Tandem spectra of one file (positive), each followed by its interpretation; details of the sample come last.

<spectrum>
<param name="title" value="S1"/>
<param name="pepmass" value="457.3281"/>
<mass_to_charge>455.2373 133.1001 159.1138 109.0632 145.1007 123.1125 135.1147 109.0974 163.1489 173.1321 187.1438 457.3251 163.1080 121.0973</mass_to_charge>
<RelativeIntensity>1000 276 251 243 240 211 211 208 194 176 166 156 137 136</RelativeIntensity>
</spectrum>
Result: Tentative composition C27H46NaO4+. It comes off at 6.5 min.

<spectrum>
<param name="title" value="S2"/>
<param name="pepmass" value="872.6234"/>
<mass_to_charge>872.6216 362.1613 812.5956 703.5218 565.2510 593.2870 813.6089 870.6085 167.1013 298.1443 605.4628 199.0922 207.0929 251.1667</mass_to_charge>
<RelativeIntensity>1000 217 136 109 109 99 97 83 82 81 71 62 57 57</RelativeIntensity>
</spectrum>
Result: No confident formula. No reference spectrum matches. It comes off at 9.8 min.

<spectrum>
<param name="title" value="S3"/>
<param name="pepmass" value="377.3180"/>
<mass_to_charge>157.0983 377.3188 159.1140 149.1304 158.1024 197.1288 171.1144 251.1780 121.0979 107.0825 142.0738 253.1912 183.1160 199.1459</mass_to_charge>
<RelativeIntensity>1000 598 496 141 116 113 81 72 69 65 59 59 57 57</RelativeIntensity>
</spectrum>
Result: Tentative composition C28H41+. A better scan would help confirm this. Much of the strong signal is not assigned to this ion. It comes off at 7.2 min.

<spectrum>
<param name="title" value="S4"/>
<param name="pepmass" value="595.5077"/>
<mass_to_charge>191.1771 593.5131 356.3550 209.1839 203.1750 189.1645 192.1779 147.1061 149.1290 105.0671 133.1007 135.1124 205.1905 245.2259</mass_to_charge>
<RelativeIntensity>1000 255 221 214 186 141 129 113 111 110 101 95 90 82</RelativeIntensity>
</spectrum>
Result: Tentative composition C40H67O3+. Much of the strong signal is not assigned to this ion. It comes off at 11.3 min.

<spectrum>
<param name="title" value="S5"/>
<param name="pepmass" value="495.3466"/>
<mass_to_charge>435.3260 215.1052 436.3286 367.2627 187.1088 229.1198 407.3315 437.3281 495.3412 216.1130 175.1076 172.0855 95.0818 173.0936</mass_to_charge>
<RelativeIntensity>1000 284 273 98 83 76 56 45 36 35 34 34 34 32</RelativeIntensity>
<assignment>"C30H43O2+" "" "" "C25H35O2+" "" "" "C29H43O+" "" "precursor" "" "" "" "" ""</assignment>
</spectrum>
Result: Tentative composition C32H47O4+. It comes off at 8.5 min.

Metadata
Organism or sample type: Atta texana
Instrument: maXis
Study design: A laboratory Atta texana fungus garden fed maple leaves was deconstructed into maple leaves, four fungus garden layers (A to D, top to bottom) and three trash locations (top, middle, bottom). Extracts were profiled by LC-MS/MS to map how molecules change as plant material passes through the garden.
Sample: method: C18 reversed phase LC, maXis Q-TOF, ESI positive; material: fungus garden; extract: dichloromethane-methanol (2:1); setting: fungus garden layer D
Dataset: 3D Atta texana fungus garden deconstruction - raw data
Keywords: Atta texana, Fungus-growing Atta texana
MassIVE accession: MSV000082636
